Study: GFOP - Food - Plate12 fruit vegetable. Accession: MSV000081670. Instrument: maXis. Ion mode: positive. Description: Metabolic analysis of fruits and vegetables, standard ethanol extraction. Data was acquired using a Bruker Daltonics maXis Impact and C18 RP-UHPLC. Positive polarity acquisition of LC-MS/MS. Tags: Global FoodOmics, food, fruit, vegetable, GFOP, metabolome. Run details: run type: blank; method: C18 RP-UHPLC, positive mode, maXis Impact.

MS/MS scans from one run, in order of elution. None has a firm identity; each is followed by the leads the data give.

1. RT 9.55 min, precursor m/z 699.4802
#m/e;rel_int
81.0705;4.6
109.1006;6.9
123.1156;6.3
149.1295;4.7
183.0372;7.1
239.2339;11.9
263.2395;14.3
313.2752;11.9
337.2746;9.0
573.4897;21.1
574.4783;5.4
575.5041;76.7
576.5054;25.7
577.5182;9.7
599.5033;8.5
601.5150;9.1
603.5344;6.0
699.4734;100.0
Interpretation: Fragments with one fitting formula: 109.1006 C8H13+, 81.0705 C6H9+.

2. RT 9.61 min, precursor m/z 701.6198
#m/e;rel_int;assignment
131.0862;4.3;C10H11+
183.0392;4.6;C7H7N2O4+
355.2972;9.5;C25H39O+
367.2983;4.3;C26H39O+
384.3265;100.0;C26H42NO+
385.3306;27.0;
401.3524;53.4;C26H45N2O+
402.3533;14.6;
573.4868;5.0;C37H65O4+
575.5058;25.4;C37H67O4+
576.5073;10.9;
577.5229;5.5;
665.5997;30.7;C44H77N2O2+ loss of 2 H2O
666.6013;14.4;
667.6004;4.2;
698.4686;7.3;
699.4741;10.3;
699.9818;6.6;
Interpretation: Best ion formula, uncertain: C44H81N2O4+. Class: Fatty Acyls.
Structure candidates for C44H80N2O4 [M+H]+, most likely first: CCCCCCC(O)CCCCCCCCCCC(=O)NCc1cccc(CNC(=O)CCCCCCCCCCC(O)CCCCCC)c1 (0.28); CCCCCCC(O)CCCCCCCCCCC(=O)NCc1ccc(CNC(=O)CCCCCCCCCCC(O)CCCCCC)cc1 (0.17); CCCCCCCC(O)CCCCCCCCCC(=O)NCc1cccc(CNC(=O)CCCCCCCCCC(O)CCCCCCC)c1 (0.03); none of these (0.52)

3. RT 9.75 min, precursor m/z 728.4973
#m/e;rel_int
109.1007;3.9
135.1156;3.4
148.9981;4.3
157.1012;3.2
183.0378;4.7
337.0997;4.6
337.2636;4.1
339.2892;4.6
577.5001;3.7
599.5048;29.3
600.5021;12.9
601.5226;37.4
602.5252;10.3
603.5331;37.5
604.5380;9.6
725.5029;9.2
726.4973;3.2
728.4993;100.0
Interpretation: Fragments with one fitting formula: 157.1012 C12H13+, 109.1007 C8H13+.

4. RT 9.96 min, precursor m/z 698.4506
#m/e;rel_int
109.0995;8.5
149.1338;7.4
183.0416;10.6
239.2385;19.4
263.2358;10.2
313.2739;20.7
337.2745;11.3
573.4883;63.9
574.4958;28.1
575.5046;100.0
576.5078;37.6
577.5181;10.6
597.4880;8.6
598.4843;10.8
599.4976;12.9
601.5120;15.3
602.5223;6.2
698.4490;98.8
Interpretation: Unassigned.

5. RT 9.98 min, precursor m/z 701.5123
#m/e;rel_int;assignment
123.1172;11.5;C9H15+
155.0111;9.8;
183.0412;16.8;C5H12O5P+
239.2365;11.7;C16H31O+
263.2313;11.3;
313.2714;20.4;C19H37O3+
573.4882;45.7;C37H65O4+
574.4935;23.0;C37H66O4+•
575.5038;95.7;C37H67O4+
576.5067;48.2;C37H68O4+•
577.5182;30.3;C37H69O4+
578.5273;8.5;
601.5203;10.6;C39H69O4+ loss of H5O4P
675.4443;11.2;
698.4496;100.0;
698.9509;82.1;
699.4563;40.7;
699.9542;17.6;
Interpretation: Ion formula C39H74O8P+; adduct and structure open. Class: Glycerophospholipids.

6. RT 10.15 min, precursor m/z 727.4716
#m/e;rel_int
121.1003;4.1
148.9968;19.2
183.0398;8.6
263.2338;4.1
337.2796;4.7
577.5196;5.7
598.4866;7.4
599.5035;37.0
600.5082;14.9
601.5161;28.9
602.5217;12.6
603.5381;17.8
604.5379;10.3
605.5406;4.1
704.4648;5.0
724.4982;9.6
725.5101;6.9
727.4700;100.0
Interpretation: Fragments with one fitting formula: 121.1003 C9H13+.

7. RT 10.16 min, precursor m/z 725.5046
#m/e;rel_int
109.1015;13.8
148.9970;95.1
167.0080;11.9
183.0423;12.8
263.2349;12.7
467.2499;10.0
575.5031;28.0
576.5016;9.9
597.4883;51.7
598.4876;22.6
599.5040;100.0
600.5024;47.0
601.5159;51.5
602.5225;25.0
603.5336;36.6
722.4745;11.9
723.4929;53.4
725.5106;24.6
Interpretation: Fragments with one fitting formula: 109.1015 C8H13+.

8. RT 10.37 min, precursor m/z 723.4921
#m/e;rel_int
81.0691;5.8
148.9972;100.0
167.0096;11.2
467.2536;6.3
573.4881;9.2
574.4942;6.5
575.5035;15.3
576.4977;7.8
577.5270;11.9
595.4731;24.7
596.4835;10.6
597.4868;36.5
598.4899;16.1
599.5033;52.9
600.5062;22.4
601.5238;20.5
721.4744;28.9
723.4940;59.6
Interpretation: Best ion formula, uncertain: C41H72O8P+. This spectrum alone may not be enough to confirm it.

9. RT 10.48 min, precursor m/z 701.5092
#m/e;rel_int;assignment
95.0856;11.3;C7H11+
109.1004;9.7;C8H13+
123.1163;7.9;C9H15+
183.0409;13.8;C5H12O5P+
239.2372;14.1;C16H31O+
263.2352;8.9;C18H31O+
313.2731;17.3;C19H37O3+
337.2701;8.0;
573.4884;54.1;C37H65O4+
574.4908;20.3;
575.5024;100.0;C37H67O4+
576.5085;42.7;
577.5209;21.6;C37H69O4+
600.5068;9.1;
601.5116;11.2;
603.5341;10.0;C39H71O4+ loss of H3PO4
698.4553;11.4;
698.9514;7.3;
Interpretation: [M+H]+ of C39H73O8P; a weak lead is CCCCCC=CCC=CCCCCCCCC(=O)OCC(COP(=O)(O)OCC)OC(=O)CCCCCCCCCCCCCCC or something close to it. Class: Glycerophospholipids.
Structure candidates for C39H73O8P [M+H]+, most likely first: 1-palmitoyl-2-linoleoyl-glycero-3-phosphoethanol, CCCCCC=CCC=CCCCCCCCC(=O)OC(COC(=O)CCCCCCCCCCCCCCC)COP(=O)(O)OCC (0.30); CCCCCC=CCC=CCCCCCCCC(=O)OCC(COP(=O)(O)OCC)OC(=O)CCCCCCCCCCCCCCC (0.14); none of these (0.56)

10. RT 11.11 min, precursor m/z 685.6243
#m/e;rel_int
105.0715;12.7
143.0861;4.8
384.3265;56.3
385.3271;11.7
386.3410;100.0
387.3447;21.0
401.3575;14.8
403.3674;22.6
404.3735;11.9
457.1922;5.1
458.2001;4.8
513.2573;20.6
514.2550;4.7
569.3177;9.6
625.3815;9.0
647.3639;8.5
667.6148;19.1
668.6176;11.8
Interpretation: Losses from the precursor: H2O to 667.6148. Ranked ion formulas (unconfirmed): C44H81N2O3+ 0.71. The first would be C44H80N2O3 as [M+H]+. If C44H81N2O3+: fragments: 667.6148 C44H79N2O2+, 403.3674 C26H47N2O+, 386.3410 C26H44NO+, 384.3265 C26H42NO+, 143.0861 C11H11+.

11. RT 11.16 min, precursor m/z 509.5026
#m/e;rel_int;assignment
115.9638;3.5;
226.2153;5.8;C14H28NO+
253.2605;7.4;
254.2469;80.3;C16H32NO+
255.2521;16.9;
271.2739;17.9;C16H35N2O+
272.2750;5.3;
281.2938;11.8;C18H37N2+
282.2792;100.0;C18H36NO+
283.2838;18.1;
299.3055;18.4;C18H39N2O+
310.3107;11.2;C20H40NO+
507.3268;4.2;
509.5008;3.5;precursor
Interpretation: [M+H]+ of C32H64N2O2; a weak lead is N-[2-(tetradecanoylamino)ethyl]hexadecanamide, CCCCCCCCCCCCCCCC(=O)NCCNC(=O)CCCCCCCCCCCCC or something close to it. Class: Fatty Acyls.
Structure candidates for C32H64N2O2 [M+H]+, most likely first: N-[2-(tetradecanoylamino)ethyl]hexadecanamide, CCCCCCCCCCCCCCCC(=O)NCCNC(=O)CCCCCCCCCCCCC (0.50); none of these (0.50)

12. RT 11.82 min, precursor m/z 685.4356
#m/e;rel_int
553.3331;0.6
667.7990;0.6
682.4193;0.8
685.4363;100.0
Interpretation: Ion formula C42H63NaO4P+; adduct and structure open. Another ion of the same compound would help confirm this.

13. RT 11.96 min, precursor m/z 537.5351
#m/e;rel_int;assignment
254.2530;1.0;
281.2948;17.2;C18H37N2+
282.2785;100.0;C18H36NO+
283.2825;19.2;
284.2831;1.6;
299.3058;26.7;C18H39N2O+
300.3091;4.4;
310.3091;1.5;
535.3244;3.9;
537.5362;4.7;precursor
Interpretation: [M+H]+ of C34H68N2O2; a weak lead is N-[2-(hexadecanoylamino)ethyl]hexadecanamide, CCCCCCCCCCCCCCCC(=O)NCCNC(=O)CCCCCCCCCCCCCCC or something close to it. Class: Fatty Acyls.
Structure candidates for C34H68N2O2 [M+H]+, most likely first: N-[2-(hexadecanoylamino)ethyl]hexadecanamide, CCCCCCCCCCCCCCCC(=O)NCCNC(=O)CCCCCCCCCCCCCCC (0.68); none of these (0.32)

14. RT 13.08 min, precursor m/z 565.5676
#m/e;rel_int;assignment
281.2942;16.6;C18H37N2+
282.2791;100.0;C18H36NO+
283.2825;18.2;
299.3044;25.8;C18H39N2O+
300.3096;5.2;
309.3255;14.0;C20H41N2+
310.3097;86.4;C20H40NO+
311.3130;18.6;
312.3134;1.6;
327.3372;23.1;C20H43N2O+
328.3372;8.6;
492.5534;3.5;
562.3254;2.5;
563.3776;2.1;
565.5649;11.2;precursor
Interpretation: [M+H]+ of C36H72N2O2; probably N-[2-(hexadecanoylamino)ethyl]octadecanamide, CCCCCCCCCCCCCCCCCC(=O)NCCNC(=O)CCCCCCCCCCCCCCC or a near isomer. Class: Fatty Acyls.
Structure candidates for C36H72N2O2 [M+H]+, most likely first: N-[2-(hexadecanoylamino)ethyl]octadecanamide, CCCCCCCCCCCCCCCCCC(=O)NCCNC(=O)CCCCCCCCCCCCCCC (0.73); none of these (0.27)

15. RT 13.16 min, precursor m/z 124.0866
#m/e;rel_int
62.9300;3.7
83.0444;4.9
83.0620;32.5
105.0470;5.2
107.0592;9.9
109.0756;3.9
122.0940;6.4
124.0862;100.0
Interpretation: Ion formula C6H10N3+; adduct and structure open. A better scan would help confirm this.

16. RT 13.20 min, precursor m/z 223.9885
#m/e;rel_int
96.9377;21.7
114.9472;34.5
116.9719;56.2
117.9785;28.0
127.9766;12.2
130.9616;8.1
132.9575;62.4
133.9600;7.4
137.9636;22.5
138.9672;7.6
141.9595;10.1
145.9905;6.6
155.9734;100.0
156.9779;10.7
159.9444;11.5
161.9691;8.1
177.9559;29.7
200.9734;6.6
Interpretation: Likely inorganic or metal-containing ion.

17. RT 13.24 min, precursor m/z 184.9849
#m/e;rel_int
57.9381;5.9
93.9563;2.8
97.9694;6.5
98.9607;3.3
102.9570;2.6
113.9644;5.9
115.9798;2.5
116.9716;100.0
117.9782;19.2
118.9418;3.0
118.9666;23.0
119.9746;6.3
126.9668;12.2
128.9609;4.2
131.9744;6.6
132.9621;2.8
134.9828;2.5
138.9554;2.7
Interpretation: Likely inorganic or metal-containing ion.

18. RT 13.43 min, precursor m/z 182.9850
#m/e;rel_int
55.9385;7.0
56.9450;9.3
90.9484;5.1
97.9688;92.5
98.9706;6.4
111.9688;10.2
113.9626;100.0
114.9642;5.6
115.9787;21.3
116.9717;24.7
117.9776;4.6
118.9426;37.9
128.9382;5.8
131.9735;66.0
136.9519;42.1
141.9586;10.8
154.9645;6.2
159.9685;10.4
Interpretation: Likely inorganic or metal-containing ion.
